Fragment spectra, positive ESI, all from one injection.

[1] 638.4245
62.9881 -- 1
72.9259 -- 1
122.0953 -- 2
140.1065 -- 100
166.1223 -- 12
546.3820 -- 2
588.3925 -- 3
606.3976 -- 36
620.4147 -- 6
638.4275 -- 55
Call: Neutral losses: CH4O to 606.3976. Candidate ion formulas, none certain: C35H60NO9+ (57% of fragment height). If right, neutral C35H59NO9, [M+H]+. Under C35H60NO9+: peaks explained: 620.4147 C35H58NO8+, 606.3976 C34H56NO8+, 166.1223 C10H16NO+, 140.1065 C8H14NO+. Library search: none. Retention 6.0 min.

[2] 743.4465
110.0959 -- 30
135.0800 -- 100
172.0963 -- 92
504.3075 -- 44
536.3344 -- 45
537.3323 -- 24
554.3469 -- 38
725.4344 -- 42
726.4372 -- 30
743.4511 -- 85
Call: Neutral losses: H2O to 725.4344. Fragments with one fitting formula: 172.0963 C8H14NO3+, 135.0800 C9H11O+, 110.0959 C7H12N+. No confident formula. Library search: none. Retention 6.1 min.

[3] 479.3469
203.1393 -- 10
417.1899 -- 11
429.3094 -- 33 C26H41N2O3+
435.2019 -- 11
447.1683 -- 11
447.3203 -- 100 C26H43N2O4+
452.2603 -- 6
461.1809 -- 10
461.2712 -- 6
461.3391 -- 12
Call: Best ion formula, uncertain: C27H47N2O5+. Confidence 0.82. Retention 6.1 min.

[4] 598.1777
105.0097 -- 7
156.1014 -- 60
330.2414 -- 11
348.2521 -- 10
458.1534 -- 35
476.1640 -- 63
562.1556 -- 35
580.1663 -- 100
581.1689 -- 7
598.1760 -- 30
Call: Neutral losses: H2O to 580.1663, 2 H2O to 562.1556. Fragments with one fitting formula: 156.1014 C8H14NO2+. No confident formula. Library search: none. Retention 6.3 min.

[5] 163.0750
105.0329 -- 76 C7H5O+
135.0800 -- 1
140.0616 -- 2
145.0642 -- 1
163.0744 -- 100 precursor
Call: C10H11O2+; most likely C10H10O2 as [M+H]+. No structure assigned. A better scan would help confirm this. Confidence 0.80. Retention 6.5 min.
Possible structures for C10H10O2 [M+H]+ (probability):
0.31 Allyl benzoate, C=CCOC(=O)c1ccccc1
0.08 Benzoylacetone, CC(=O)CC(=O)c1ccccc1
0.05 1-(7-methoxycyclohepta-1,3,4,6-tetraen-1-yl)ethanone, COC1=CC=C=CC=C1C(C)=O
0.56 something else

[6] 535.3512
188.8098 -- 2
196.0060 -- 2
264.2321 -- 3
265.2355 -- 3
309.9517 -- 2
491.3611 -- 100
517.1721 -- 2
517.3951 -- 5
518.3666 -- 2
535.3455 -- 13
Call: Neutral losses: CO2 to 491.3611. Candidate ion formulas, none certain: C33H47N2O4+ (42% of fragment height). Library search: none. Retention 6.6 min.

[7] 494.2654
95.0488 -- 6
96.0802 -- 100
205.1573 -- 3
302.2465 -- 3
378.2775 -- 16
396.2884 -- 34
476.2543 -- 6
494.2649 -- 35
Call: Neutral losses: H3PO4 to 396.2884. Fragments with one fitting formula: 96.0802 C6H10N+, 95.0488 C6H7O+. Candidate ion formulas, none certain: C27H41ClNO5+ (100% of fragment height). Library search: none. Retention 6.8 min.

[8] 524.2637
394.2363 -- 5 C25H32NO3+
420.2521 -- 13 C27H34NO3+
436.2470 -- 15 C27H34NO4+
464.2415 -- 5 C28H34NO5+
524.2626 -- 100 precursor
Call: Best ion formula, uncertain: C30H38NO7+. Confidence 0.69. Retention 6.9 min.

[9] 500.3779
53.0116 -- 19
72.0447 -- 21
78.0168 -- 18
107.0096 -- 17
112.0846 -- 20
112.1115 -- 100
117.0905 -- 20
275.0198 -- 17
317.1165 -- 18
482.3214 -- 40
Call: Best ion formula, uncertain: C24H54NO9+. A better scan would help confirm this. Retention 7.0 min.

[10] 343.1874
57.0695 -- 28 C4H9+
83.0850 -- 31 C6H11+
89.0592 -- 11 C4H9O2+
98.9837 -- 53 H4O4P+
101.0956 -- 42 C6H13O+
124.9994 -- 25 C2H6O4P+
143.0099 -- 100 C2H8O5P+
187.0361 -- 14 C4H12O6P+
199.0724 -- 31 C6H16O5P+
243.0984 -- 58 C8H20O6P+
Call: Tentatively bis(2-butoxyethyl) 2-hydroxyethyl phosphate, CCCCOCCOP(=O)(OCCO)OCCOCCCC (C14H31O7P, [M+H]+). Confidence 0.62. Retention 7.3 min.
Possible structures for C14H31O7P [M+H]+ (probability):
0.62 bis(2-butoxyethyl) 2-hydroxyethyl phosphate, CCCCOCCOP(=O)(OCCO)OCCOCCCC
0.05 CCCCOCCOCCOP(=O)(O)OCCOCCCC (in silico)
0.33 something else

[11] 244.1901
149.1320 -- 19 C11H17+
166.1588 -- 11 C11H20N+
167.1426 -- 12 C11H19O+
177.1262 -- 6 C12H17O+
184.1689 -- 9 C11H22NO+
200.1063 -- 32
212.0700 -- 32
212.1639 -- 100 C12H22NO2+
229.1000 -- 8
Call: Best ion formula, uncertain: C13H26NO3+. Confidence 0.53. Retention 7.4 min.

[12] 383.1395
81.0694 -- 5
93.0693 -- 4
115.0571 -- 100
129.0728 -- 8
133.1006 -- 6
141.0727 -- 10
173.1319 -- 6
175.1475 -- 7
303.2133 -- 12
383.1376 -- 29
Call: Fragments with one fitting formula: 173.1319 C13H17+, 133.1006 C10H13+. No confident formula. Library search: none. Retention 7.4 min.

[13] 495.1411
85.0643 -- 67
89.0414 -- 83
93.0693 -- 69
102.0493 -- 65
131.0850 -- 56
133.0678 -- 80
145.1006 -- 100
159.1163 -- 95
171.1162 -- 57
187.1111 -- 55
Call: Fragments with one fitting formula: 171.1162 C13H15+, 159.1163 C12H15+, 145.1006 C11H13+, 131.0850 C10H11+, 93.0693 C7H9+, 85.0643 C5H9O+. Candidate ion formulas, none certain: C22H27N2O9S+ (100% of fragment height). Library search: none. Retention 7.7 min.

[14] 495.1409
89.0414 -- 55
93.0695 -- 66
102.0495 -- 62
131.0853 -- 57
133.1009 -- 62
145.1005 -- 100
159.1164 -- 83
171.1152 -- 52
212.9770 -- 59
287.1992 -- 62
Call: Fragments with one fitting formula: 159.1164 C12H15+, 145.1005 C11H13+, 133.1009 C10H13+, 131.0853 C10H11+, 93.0695 C7H9+. No confident formula. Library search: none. Retention 7.8 min.

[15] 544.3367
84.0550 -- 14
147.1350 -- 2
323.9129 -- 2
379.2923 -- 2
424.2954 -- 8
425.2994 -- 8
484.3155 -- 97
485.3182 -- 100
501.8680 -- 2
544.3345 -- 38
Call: Neutral losses: C2H4O2 to 484.3155. Fragments with one fitting formula: 84.0550 C3H6N3+. No confident formula. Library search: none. Retention 7.8 min.

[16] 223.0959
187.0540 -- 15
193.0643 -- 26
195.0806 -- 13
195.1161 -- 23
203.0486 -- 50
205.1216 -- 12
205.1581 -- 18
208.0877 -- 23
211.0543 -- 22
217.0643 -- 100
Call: Composition C12H15O4+; not identified further. A better scan would help confirm this. Retention 7.9 min.

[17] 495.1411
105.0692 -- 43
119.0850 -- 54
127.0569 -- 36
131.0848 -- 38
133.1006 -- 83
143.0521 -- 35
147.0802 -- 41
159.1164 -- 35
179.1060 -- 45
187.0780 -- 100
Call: Fragments with one fitting formula: 159.1164 C12H15+, 133.1006 C10H13+, 131.0848 C10H11+, 119.0850 C9H11+, 105.0692 C8H9+. No confident formula. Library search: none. Retention 8.0 min.

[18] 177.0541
107.0850 -- 2
121.1007 -- 2
131.0850 -- 3
135.0798 -- 2
135.1162 -- 2
149.0229 -- 100 C8H5O3+
149.0955 -- 5
159.0798 -- 4
159.1165 -- 3
167.0334 -- 2
Call: Likely Monoethyl phthalate, CCOC(=O)c1ccccc1C(=O)O or a close isomer (C10H10O4, [M+H-H2O]+). Confidence 0.75. Retention 8.2 min.
Possible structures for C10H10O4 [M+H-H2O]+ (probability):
0.32 Monoethyl phthalate, CCOC(=O)c1ccccc1C(=O)O
0.68 something else

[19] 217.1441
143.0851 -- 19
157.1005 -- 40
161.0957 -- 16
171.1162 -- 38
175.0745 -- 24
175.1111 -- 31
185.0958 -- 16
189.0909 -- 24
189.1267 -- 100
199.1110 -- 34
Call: Fragments with one fitting formula: 171.1162 C13H15+, 157.1005 C12H13+, 143.0851 C11H11+. No confident formula. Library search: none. Retention 8.2 min.

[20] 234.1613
83.0851 -- 8 C6H11+
97.1007 -- 8 C7H13+
100.0752 -- 5 C5H10NO+
107.0850 -- 4 C8H11+
114.0909 -- 6 C6H12NO+
128.1066 -- 4 C7H14NO+
163.1477 -- 22
181.1582 -- 13
198.1846 -- 18 C12H24NO+
234.1612 -- 100 precursor
Call: Best ion formula, uncertain: C12H25ClNO+. Confidence 0.79. Retention 8.8 min.

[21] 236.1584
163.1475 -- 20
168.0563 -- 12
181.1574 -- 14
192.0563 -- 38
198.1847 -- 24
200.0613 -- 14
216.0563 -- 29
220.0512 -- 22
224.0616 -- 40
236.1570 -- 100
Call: Best ion formula, uncertain: C12H25ClNO+. What was isolated is the M+2 isotope of that ion. Retention 8.8 min.

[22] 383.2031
207.0624 -- 1
267.1193 -- 7 C12H20NaO5+
268.1233 -- 1
281.1351 -- 4 C13H22NaO5+
327.1404 -- 14 C14H24NaO7+
328.1442 -- 2
333.2426 -- 1
383.2023 -- 100 precursor
Call: Likely Tributyl citrate, CCCCOC(=O)CC(O)(CC(=O)OCCCC)C(=O)OCCCC (C18H32O7, [M+Na]+). Confidence 0.86. Retention 9.8 min.
Possible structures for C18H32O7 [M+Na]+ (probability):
0.86 Tributyl citrate, CCCCOC(=O)CC(O)(CC(=O)OCCCC)C(=O)OCCCC
0.06 tris(2-methylpropyl) 2-hydroxypropane-1,2,3-tricarboxylate, CC(C)COC(=O)CC(O)(CC(=O)OCC(C)C)C(=O)OCC(C)C
0.08 something else

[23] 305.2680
57.0701 -- 11 C4H9+
71.0851 -- 18 C5H11+
85.1007 -- 22 C6H13+
89.0592 -- 100
97.1007 -- 3
107.0698 -- 12 C4H11O3+
130.0858 -- 7
133.0855 -- 26
151.0961 -- 33 C6H15O4+
273.1846 -- 4
Call: [M+H]+ of C17H36O4; a weak lead is 2-[2-(2-undecoxyethoxy)ethoxy]ethanol, CCCCCCCCCCCOCCOCCOCCO or something close to it. Class: Organooxygen compounds. Confidence 0.70. Retention 9.9 min.
Possible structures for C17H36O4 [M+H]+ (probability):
0.70 2-[2-(2-undecoxyethoxy)ethoxy]ethanol, CCCCCCCCCCCOCCOCCOCCO
0.04 2-[2-[2-(2-methyldecoxy)ethoxy]ethoxy]ethanol, CCCCCCCCC(C)COCCOCCOCCO
0.26 something else

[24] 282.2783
83.0851 -- 16 C6H11+
97.1007 -- 22 C7H13+
111.1164 -- 15 C8H15+
114.0909 -- 15 C6H12NO+
128.1066 -- 12 C7H14NO+
135.1164 -- 16 C10H15+
149.1320 -- 14 C11H17+
247.2414 -- 41 C18H31+
265.2519 -- 34 C18H33O+
282.2784 -- 100 precursor
Call: Tentatively the lipid FA 18:1 amide (C18H35NO, [M+H]+). Confidence 0.51. Retention 10.7 min.

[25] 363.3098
57.0696 -- 10 C4H9+
71.0851 -- 20 C5H11+
85.1007 -- 19 C6H13+
89.0592 -- 100
107.0698 -- 12 C4H11O3+
133.0855 -- 55
151.0961 -- 10 C6H15O4+
195.1222 -- 20 C8H19O5+
303.2672 -- 10
331.2623 -- 30
Call: Likely 3,6,9,12-Tetraoxatetracosan-1-ol, CCCCCCCCCCCCOCCOCCOCCOCCO or a close isomer (C20H42O5, [M+H]+). Confidence 0.90. Retention 10.9 min.
Possible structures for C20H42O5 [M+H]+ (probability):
0.47 3,6,9,12-Tetraoxatetracosan-1-ol, CCCCCCCCCCCCOCCOCCOCCOCCO
0.04 2-[2-[2-[2-(3-methylundecoxy)ethoxy]ethoxy]ethoxy]ethanol, CCCCCCCCC(C)CCOCCOCCOCCOCCO
0.49 something else

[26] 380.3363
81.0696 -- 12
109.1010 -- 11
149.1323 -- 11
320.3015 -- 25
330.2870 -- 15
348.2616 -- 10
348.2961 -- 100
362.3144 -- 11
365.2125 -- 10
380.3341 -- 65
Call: Composition C20H46NO5+; not identified further. A better scan would help confirm this. Retention 11.0 min.

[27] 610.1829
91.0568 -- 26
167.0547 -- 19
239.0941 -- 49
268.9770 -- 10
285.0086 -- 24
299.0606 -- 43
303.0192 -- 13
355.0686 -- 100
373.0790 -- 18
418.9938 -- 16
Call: Likely siloxane background ion. Confidence 0.95. Retention 11.6 min.

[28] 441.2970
95.0846 -- 1
155.0897 -- 1
171.0044 -- 3
262.7586 -- 1
315.1557 -- 19 C17H24NaO4+
329.1722 -- 1
344.1697 -- 1
373.1631 -- 1
388.7791 -- 1
441.2939 -- 100 precursor
Call: [M+Na]+ of C26H42O4; a weak lead is Diisononyl phthalate, CC(C)CCCCCCOC(=O)c1ccccc1C(=O)OCCCCCCC(C)C or something close to it. A better scan would help confirm this. Confidence 0.69. Retention 11.8 min.
Possible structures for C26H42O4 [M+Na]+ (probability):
0.46 Diisononyl phthalate, CC(C)CCCCCCOC(=O)c1ccccc1C(=O)OCCCCCCC(C)C
0.11 Bis(3,5,5-trimethylhexyl) phthalate, CC(CCOC(=O)c1ccccc1C(=O)OCCC(C)CC(C)(C)C)CC(C)(C)C
0.07 bis(2,4-dimethylheptyl) benzene-1,2-dicarboxylate, CCCC(C)CC(C)COC(=O)c1ccccc1C(=O)OCC(C)CC(C)CCC
0.05 Dinonyl phthalate, CCCCCCCCCOC(=O)c1ccccc1C(=O)OCCCCCCCCC
0.04 Di(2,6-dimethyl-4-heptyl) phthalate, CC(C)CC(CC(C)C)OC(=O)c1ccccc1C(=O)OC(CC(C)C)CC(C)C
0.27 something else

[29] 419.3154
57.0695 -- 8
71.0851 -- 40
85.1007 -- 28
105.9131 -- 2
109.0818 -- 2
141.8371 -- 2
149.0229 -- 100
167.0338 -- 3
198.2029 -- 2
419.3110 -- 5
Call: Fragments with one fitting formula: 85.1007 C6H13+, 71.0851 C5H11+, 57.0695 C4H9+. Candidate ion formulas, none certain: C26H43O4+ (75% of fragment height). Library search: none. Retention 11.9 min.

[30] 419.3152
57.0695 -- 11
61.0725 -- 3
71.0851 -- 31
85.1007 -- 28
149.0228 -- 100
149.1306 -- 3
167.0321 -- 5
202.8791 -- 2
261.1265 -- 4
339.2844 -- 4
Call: Candidate ion formulas, none certain: C26H43O4+ (60% of fragment height). If right, neutral C26H42O4, [M+H]+. Under C26H43O4+: main product ions: 149.0228 C8H5O3+, 85.1007 C6H13+, 71.0851 C5H11+, 57.0695 C4H9+. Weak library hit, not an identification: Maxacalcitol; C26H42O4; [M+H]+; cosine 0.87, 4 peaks. Retention 12.0 min.

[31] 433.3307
57.0701 -- 14 C4H9+
71.0851 -- 54 C5H11+
82.0989 -- 2
85.1006 -- 59 C6H13+
99.1163 -- 2
130.9603 -- 2
149.0227 -- 100 C8H5O3+
167.0331 -- 8 C8H7O4+
278.1668 -- 2
433.3366 -- 3
Call: C27H45O4+; most likely C27H44O4 as [M+H]+. No structure assigned. Confidence 0.91. Retention 12.0 min.
Possible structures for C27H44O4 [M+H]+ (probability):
0.14 CC(C)CCCCCCCOC(=O)c1ccccc1C(=O)OCCCCCCC(C)C
0.09 2-O-decyl 1-O-nonyl benzene-1,2-dicarboxylate, CCCCCCCCCCOC(=O)c1ccccc1C(=O)OCCCCCCCCC
0.77 something else

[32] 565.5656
281.2943 -- 20 C18H37N2+
282.2782 -- 99 C18H36NO+
299.3047 -- 23 C18H39N2O+
309.3254 -- 21 C20H41N2+
310.3094 -- 100 C20H40NO+
327.3360 -- 20 C20H43N2O+
Call: Likely N-[2-(hexadecanoylamino)ethyl]octadecanamide, CCCCCCCCCCCCCCCCCC(=O)NCCNC(=O)CCCCCCCCCCCCCCC or a close isomer (C36H72N2O2, [M+H]+). Class: Fatty Acyls. Confidence 0.73. Retention 12.3 min.
Possible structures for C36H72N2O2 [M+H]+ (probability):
0.73 N-[2-(hexadecanoylamino)ethyl]octadecanamide, CCCCCCCCCCCCCCCCCC(=O)NCCNC(=O)CCCCCCCCCCCCCCC
0.27 something else

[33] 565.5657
281.2942 -- 25 C18H37N2+
282.2781 -- 97 C18H36NO+
299.3047 -- 31 C18H39N2O+
309.3253 -- 23 C20H41N2+
310.3093 -- 100 C20H40NO+
327.3358 -- 29 C20H43N2O+
Call: Likely N-[2-(hexadecanoylamino)ethyl]octadecanamide, CCCCCCCCCCCCCCCCCC(=O)NCCNC(=O)CCCCCCCCCCCCCCC or a close isomer (C36H72N2O2, [M+H]+). Class: Fatty Acyls. Confidence 0.73. Retention 12.3 min.
Possible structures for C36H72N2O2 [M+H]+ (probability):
0.73 N-[2-(hexadecanoylamino)ethyl]octadecanamide, CCCCCCCCCCCCCCCCCC(=O)NCCNC(=O)CCCCCCCCCCCCCCC
0.27 something else

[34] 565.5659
281.2942 -- 24 C18H37N2+
282.2781 -- 100 C18H36NO+
299.3046 -- 33 C18H39N2O+
309.3253 -- 26 C20H41N2+
310.3093 -- 99 C20H40NO+
327.3357 -- 28 C20H43N2O+
Call: Likely N-[2-(hexadecanoylamino)ethyl]octadecanamide, CCCCCCCCCCCCCCCCCC(=O)NCCNC(=O)CCCCCCCCCCCCCCC or a close isomer (C36H72N2O2, [M+H]+). Confidence 0.73. Retention 12.5 min.
Possible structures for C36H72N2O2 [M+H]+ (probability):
0.73 N-[2-(hexadecanoylamino)ethyl]octadecanamide, CCCCCCCCCCCCCCCCCC(=O)NCCNC(=O)CCCCCCCCCCCCCCC
0.27 something else

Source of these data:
Acquired on: Q Exactive
Run type: standard
Dataset: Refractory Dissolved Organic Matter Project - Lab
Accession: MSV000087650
